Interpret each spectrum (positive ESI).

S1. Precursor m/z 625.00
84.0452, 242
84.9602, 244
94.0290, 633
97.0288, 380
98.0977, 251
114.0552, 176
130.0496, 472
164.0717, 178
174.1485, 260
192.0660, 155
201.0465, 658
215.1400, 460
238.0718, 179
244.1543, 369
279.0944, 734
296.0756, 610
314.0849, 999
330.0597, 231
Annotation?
Reads as inorganic or metal-containing ion. This scan alone may not settle the call. It comes off at 0.7 min.

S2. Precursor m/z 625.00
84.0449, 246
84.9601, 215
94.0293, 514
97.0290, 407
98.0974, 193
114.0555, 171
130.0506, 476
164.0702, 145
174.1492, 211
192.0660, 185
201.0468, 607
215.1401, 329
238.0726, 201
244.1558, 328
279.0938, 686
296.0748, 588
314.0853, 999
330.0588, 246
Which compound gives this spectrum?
Reads as inorganic or metal-containing ion. This scan alone may not settle the call. It comes off at 0.8 min.

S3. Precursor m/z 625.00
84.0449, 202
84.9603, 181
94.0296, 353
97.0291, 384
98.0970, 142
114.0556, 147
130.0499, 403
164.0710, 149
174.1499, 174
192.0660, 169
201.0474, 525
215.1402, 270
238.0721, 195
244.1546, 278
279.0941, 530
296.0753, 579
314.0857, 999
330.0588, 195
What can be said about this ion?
Reads as inorganic or metal-containing ion. This scan alone may not settle the call. It comes off at 0.8 min.

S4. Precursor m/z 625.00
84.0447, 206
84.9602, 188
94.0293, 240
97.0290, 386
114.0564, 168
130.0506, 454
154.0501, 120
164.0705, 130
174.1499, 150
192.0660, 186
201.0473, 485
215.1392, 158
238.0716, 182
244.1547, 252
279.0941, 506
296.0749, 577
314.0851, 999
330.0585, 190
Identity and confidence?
Reads as inorganic or metal-containing ion. This scan alone may not settle the call. It comes off at 0.8 min.

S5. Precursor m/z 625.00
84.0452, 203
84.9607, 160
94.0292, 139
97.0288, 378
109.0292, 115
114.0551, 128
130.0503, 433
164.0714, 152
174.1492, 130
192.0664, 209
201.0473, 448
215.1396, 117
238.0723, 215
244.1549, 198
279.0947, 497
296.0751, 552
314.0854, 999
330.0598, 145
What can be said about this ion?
Reads as inorganic or metal-containing ion. This scan alone may not settle the call. It comes off at 0.8 min.

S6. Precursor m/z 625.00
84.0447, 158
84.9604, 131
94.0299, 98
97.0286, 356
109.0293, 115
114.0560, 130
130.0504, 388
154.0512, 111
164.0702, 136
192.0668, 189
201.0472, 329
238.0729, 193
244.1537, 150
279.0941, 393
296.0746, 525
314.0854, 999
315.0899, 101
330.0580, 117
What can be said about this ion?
Reads as inorganic or metal-containing ion. This scan alone may not settle the call. It comes off at 0.8 min.

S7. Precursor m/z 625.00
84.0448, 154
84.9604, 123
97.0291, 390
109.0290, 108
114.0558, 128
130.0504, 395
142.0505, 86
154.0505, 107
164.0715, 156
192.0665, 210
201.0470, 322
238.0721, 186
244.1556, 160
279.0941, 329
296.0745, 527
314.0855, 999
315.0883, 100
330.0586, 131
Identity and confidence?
Reads as inorganic or metal-containing ion. This scan alone may not settle the call. It comes off at 0.8 min.

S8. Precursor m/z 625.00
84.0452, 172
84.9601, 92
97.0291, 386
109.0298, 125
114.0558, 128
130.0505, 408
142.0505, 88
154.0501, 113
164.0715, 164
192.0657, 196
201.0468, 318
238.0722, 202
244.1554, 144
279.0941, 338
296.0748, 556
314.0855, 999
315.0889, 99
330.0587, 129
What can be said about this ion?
Reads as inorganic or metal-containing ion. This scan alone may not settle the call. It comes off at 0.8 min.

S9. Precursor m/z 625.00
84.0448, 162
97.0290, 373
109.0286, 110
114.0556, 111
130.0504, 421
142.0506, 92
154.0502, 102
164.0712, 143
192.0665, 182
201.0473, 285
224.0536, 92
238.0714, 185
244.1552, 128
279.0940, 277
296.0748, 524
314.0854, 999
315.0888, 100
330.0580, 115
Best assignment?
Reads as inorganic or metal-containing ion. This scan alone may not settle the call. It comes off at 0.8 min.

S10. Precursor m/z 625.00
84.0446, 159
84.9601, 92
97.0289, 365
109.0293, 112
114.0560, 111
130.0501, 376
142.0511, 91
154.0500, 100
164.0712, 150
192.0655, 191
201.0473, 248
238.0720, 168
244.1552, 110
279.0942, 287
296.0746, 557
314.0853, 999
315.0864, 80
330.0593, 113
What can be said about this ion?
Reads as inorganic or metal-containing ion. This scan alone may not settle the call. It comes off at 0.8 min.

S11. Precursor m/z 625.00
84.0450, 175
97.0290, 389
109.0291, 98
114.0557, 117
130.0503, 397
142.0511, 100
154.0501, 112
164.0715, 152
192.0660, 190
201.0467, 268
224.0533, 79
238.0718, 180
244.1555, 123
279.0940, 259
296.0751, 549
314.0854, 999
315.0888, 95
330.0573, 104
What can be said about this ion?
Reads as inorganic or metal-containing ion. This scan alone may not settle the call. It comes off at 0.8 min.

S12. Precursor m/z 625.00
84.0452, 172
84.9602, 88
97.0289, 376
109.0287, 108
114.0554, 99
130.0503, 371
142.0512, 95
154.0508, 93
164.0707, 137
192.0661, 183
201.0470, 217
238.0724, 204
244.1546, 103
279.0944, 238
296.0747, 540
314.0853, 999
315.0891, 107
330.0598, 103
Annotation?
Reads as inorganic or metal-containing ion. This scan alone may not settle the call. It comes off at 0.8 min.

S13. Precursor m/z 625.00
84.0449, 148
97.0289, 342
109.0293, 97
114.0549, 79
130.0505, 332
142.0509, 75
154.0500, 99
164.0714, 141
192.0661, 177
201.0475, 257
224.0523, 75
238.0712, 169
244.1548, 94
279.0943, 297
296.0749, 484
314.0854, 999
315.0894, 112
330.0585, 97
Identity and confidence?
Reads as inorganic or metal-containing ion. This scan alone may not settle the call. It comes off at 0.8 min.

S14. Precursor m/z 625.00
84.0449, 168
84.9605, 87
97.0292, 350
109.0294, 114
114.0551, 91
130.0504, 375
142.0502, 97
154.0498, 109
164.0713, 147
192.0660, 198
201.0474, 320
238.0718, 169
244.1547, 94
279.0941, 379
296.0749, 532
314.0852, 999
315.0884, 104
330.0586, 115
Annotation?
Reads as inorganic or metal-containing ion. This scan alone may not settle the call. It comes off at 0.8 min.

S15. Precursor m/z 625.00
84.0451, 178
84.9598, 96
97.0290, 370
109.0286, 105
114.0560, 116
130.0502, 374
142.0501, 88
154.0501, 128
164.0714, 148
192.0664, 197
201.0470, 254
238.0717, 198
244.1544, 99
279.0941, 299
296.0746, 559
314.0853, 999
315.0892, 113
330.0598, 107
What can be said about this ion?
Reads as inorganic or metal-containing ion. This scan alone may not settle the call. It comes off at 0.8 min.

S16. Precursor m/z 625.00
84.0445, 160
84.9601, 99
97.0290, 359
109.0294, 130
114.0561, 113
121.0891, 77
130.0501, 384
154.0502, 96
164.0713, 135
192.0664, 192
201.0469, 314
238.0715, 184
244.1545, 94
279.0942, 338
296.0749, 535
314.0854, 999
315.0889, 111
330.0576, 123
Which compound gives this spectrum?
Reads as inorganic or metal-containing ion. This scan alone may not settle the call. It comes off at 0.8 min.

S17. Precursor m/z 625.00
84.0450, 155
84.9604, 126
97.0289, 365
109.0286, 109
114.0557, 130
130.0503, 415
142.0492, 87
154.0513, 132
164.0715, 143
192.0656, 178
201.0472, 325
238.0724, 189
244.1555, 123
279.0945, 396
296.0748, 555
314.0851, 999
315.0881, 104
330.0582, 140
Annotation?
Reads as inorganic or metal-containing ion. This scan alone may not settle the call. It comes off at 0.8 min.

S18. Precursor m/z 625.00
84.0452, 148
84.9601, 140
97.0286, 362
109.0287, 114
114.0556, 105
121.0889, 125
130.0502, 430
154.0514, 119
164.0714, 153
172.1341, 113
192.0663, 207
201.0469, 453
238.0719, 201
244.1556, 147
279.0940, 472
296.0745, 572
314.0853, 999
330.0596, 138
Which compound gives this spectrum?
Reads as inorganic or metal-containing ion. This scan alone may not settle the call. It comes off at 0.8 min.

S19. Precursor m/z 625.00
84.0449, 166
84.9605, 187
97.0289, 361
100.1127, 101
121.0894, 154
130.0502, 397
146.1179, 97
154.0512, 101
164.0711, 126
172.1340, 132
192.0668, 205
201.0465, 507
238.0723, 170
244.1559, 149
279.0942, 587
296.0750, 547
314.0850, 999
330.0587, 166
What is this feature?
Reads as inorganic or metal-containing ion. This scan alone may not settle the call. It comes off at 0.8 min.

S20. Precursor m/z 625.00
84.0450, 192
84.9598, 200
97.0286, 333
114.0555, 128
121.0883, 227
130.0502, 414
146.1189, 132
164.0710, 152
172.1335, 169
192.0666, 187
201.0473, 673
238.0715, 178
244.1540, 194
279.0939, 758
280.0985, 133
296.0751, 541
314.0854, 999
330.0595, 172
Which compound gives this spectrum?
Reads as inorganic or metal-containing ion. This scan alone may not settle the call. It comes off at 0.8 min.

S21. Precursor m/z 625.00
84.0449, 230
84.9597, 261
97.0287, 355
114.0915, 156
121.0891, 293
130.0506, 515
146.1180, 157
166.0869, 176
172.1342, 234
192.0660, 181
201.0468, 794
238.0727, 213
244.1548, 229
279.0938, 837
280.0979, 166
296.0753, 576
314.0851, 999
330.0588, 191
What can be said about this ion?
Reads as inorganic or metal-containing ion. This scan alone may not settle the call. It comes off at 0.8 min.

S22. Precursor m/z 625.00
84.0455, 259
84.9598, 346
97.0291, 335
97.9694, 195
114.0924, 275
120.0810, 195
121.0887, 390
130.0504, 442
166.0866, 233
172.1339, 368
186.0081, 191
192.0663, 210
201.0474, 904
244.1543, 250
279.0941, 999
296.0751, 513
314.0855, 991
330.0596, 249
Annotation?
Reads as inorganic or metal-containing ion. This scan alone may not settle the call. It comes off at 0.8 min.

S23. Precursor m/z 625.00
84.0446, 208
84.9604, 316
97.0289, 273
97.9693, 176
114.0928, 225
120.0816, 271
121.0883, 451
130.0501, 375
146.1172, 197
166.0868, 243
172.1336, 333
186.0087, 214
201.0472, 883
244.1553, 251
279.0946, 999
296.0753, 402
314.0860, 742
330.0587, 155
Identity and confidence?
Reads as inorganic or metal-containing ion. This scan alone may not settle the call. It comes off at 0.8 min.

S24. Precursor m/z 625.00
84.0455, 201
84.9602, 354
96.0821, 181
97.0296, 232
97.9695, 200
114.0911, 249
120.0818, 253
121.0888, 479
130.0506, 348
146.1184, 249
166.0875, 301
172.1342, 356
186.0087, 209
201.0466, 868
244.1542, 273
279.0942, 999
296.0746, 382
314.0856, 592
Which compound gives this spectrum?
Reads as inorganic or metal-containing ion. This scan alone may not settle the call. It comes off at 0.8 min.

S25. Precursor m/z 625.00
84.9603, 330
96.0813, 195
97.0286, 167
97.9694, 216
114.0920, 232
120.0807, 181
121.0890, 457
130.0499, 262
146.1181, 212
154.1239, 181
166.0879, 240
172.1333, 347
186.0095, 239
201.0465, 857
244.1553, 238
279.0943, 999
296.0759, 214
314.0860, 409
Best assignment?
Reads as inorganic or metal-containing ion. This scan alone may not settle the call. It comes off at 0.9 min.

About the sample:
Source given for the study: cover crops
Preparation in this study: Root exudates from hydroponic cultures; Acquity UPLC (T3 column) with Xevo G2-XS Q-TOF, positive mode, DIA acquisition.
Setting: hydroponic
Method: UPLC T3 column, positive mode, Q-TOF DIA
Material: root exudate
Data set: CoverCrop RootExudates LCMS/MS DIA
MassIVE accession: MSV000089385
